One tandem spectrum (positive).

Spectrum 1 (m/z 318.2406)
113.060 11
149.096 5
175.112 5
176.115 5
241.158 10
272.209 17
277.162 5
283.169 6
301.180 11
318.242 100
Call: Ion formula C18H33NNaO2+; adduct and structure open. Another ion of the same compound would help confirm this. Retention time: 10.3 min.

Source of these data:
Source given for the study: environmental samples
Acquired on: Q Exactive
Run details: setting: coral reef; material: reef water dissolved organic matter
Project: Moorea2021 Diel PearlJam Recharge
Repository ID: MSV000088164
